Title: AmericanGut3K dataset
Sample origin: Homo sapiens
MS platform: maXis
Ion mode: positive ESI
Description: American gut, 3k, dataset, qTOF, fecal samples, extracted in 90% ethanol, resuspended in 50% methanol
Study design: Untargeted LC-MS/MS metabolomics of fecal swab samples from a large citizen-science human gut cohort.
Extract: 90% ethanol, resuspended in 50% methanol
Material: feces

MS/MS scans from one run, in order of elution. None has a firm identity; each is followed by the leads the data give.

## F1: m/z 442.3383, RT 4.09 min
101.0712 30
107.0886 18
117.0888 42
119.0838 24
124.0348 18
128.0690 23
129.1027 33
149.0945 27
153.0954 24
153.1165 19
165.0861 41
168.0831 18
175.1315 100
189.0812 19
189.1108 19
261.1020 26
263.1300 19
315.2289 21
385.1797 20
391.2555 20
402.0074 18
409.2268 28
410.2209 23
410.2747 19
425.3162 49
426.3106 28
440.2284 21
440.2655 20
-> Best ion formula, uncertain: C21H48NO8+. This scan alone may not settle the call.

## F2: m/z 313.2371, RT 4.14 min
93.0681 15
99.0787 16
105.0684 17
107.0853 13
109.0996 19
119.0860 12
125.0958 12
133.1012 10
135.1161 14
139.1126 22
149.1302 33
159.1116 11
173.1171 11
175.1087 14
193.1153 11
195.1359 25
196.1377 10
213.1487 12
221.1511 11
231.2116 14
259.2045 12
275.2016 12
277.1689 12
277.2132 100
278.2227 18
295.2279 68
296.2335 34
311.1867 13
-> Ion formula C18H33O4+; adduct and structure open. Another ion of the same compound would help confirm this.

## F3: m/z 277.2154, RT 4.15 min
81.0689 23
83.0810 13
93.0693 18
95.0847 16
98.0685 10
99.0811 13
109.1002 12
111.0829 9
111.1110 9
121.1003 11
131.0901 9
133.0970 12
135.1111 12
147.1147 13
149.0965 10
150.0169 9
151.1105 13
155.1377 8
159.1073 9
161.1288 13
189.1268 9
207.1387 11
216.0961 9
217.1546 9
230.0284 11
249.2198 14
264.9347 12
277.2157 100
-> Best ion formula, uncertain: C18H29O2+.

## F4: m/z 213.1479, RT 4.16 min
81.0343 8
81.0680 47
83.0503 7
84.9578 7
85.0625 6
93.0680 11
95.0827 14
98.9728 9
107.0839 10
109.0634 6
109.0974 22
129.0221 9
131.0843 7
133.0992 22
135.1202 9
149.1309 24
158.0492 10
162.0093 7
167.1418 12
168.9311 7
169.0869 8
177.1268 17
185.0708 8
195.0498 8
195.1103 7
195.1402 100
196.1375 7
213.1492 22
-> Best ion formula, uncertain: C12H21O3+. Another ion of the same compound would help confirm this.

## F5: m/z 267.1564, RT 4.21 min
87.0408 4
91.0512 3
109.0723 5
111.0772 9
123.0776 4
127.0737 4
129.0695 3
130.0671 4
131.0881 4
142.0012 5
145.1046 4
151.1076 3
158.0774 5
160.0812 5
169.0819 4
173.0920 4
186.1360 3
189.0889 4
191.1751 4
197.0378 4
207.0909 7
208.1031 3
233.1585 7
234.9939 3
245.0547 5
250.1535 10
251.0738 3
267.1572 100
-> Best ion formula, uncertain: C13H24NaO4+.

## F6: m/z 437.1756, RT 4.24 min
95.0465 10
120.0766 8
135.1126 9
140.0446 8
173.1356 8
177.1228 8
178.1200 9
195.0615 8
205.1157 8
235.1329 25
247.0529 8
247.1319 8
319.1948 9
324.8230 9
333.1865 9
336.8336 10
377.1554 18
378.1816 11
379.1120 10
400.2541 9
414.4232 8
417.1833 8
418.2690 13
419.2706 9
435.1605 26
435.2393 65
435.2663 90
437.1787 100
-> Best ion formula, uncertain: C20H30NaO9+. This scan alone may not settle the call.

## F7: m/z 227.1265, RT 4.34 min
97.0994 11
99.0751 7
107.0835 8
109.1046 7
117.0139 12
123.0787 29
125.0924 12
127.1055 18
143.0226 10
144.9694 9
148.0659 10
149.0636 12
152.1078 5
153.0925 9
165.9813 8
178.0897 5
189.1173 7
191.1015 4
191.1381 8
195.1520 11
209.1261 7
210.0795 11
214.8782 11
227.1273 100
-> Best ion formula, uncertain: C12H19O4+. Possibly formed in the source. Some main peaks are unassigned, so the spectrum may be mixed.

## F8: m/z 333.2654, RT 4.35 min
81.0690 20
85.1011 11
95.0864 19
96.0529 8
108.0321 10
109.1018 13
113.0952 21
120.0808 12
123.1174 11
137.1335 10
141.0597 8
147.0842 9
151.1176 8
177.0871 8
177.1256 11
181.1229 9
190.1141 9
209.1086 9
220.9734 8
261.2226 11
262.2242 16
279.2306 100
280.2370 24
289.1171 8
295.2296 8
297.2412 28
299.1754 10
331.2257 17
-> Fragments with one fitting formula: 123.1174 C9H15+, 120.0808 C8H10N+, 109.1018 C8H13+, 85.1011 C6H13+, 81.0690 C6H9+. Candidate ion formulas, none certain: C18H37O5+ (47% of fragment height).

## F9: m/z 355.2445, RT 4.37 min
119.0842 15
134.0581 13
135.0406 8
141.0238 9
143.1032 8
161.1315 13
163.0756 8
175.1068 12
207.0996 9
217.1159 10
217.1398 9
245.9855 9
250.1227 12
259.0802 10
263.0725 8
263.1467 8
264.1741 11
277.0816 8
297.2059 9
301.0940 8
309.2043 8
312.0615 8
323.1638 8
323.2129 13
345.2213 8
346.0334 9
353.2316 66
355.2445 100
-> Best ion formula, uncertain: C18H36NaO5+. Another ion of the same compound would help confirm this.

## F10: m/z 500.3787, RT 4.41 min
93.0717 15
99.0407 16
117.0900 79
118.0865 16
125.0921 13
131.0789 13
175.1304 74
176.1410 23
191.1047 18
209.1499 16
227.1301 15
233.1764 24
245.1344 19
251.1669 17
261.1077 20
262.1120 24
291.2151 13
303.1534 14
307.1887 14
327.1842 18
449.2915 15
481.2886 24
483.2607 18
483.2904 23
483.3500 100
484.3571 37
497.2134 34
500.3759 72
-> Best ion formula, uncertain: C24H54NO9+.

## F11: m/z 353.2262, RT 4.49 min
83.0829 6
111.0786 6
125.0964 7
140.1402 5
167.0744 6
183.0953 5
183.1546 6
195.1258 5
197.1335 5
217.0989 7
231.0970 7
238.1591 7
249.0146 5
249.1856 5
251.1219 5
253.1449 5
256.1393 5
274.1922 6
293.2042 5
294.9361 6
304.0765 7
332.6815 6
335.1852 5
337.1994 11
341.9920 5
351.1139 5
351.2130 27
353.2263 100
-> Neutral losses: C2H4O2 to 293.2042. Fragments with one fitting formula: 125.0964 C8H13O+.

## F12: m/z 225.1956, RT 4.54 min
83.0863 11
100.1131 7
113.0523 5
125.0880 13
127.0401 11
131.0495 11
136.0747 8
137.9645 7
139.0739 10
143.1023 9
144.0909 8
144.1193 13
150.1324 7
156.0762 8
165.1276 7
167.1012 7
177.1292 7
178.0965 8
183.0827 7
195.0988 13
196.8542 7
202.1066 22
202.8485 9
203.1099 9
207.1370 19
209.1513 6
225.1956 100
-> Ion formula C13H25N2O+; adduct and structure open. This scan alone may not settle the call.

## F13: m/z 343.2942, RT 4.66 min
183.1727 4
240.2308 100 C15H30NO+ (loss of C4H9NO2)
241.2359 14
309.2100 2
343.2964 10 C19H39N2O3+ precursor
-> Ion formula C19H39N2O3+; adduct and structure open. Likely class: Carboxylic acids and derivatives. This scan alone may not settle the call. Confidence 0.98.

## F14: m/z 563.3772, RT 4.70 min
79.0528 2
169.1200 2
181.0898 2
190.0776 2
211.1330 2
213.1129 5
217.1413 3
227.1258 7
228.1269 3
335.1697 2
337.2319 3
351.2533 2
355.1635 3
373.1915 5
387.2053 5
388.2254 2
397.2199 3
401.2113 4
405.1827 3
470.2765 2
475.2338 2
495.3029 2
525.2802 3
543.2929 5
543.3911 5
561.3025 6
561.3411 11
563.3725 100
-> Ion formula C27H56NaO10+; adduct and structure open. Another ion of the same compound would help confirm this.

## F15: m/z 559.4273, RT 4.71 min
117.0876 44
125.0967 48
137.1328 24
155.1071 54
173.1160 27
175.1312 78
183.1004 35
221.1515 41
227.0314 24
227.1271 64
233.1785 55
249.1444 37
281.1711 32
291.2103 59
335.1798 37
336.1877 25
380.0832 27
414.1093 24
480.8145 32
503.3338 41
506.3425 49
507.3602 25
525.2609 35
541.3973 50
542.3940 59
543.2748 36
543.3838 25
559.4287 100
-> Fragments with one fitting formula: 155.1071 C9H15O2+, 137.1328 C10H17+, 125.0967 C8H13O+.

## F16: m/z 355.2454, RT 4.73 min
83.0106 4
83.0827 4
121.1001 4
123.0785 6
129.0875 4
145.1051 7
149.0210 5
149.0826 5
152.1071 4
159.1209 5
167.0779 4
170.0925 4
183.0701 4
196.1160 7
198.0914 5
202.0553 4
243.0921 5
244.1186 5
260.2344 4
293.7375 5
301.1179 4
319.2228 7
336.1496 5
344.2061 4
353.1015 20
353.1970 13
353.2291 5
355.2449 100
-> Best ion formula, uncertain: C18H36NaO5+. Another ion of the same compound would help confirm this.

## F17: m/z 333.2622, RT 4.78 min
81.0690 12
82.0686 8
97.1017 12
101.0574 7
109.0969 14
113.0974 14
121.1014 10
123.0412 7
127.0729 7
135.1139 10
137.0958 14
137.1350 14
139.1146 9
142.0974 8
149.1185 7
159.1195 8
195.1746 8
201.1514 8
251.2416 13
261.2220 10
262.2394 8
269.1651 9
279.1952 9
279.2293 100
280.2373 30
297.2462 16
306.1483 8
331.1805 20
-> Best ion formula, uncertain: C18H37O5+.

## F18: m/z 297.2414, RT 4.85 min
79.0495 5
81.0675 24
85.0681 6
93.0680 7
95.0845 11 C7H11+
105.0692 8 C8H9+ (loss of C10H24O3)
113.0973 9
123.0238 5
123.1220 5
125.0960 10 C8H13O+ (loss of C10H20O2)
135.0815 6
135.1153 6
137.1344 5
151.1462 7
153.1256 7
155.1117 6
167.1073 6 C10H15O2+ (loss of C8H18O)
167.1451 6
177.1668 9
181.1216 7 C11H17O2+ (loss of C7H16O)
189.1097 11
191.1393 5
209.1593 7
222.1633 5
261.2159 5
262.2195 6
279.2314 100 C18H31O2+ (loss of H2O)
280.2369 9
-> Ion formula C18H33O3+; adduct and structure open. This scan alone may not settle the call. Confidence 0.98.

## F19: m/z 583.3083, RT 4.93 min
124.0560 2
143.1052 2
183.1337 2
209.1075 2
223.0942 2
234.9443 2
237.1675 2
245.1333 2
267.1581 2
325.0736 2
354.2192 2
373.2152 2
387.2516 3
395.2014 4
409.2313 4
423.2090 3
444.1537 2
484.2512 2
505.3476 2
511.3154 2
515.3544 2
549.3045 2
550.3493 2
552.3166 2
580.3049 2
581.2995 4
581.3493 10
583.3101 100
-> Ion formula C28H48NaO11+; adduct and structure open. Another ion of the same compound would help confirm this.
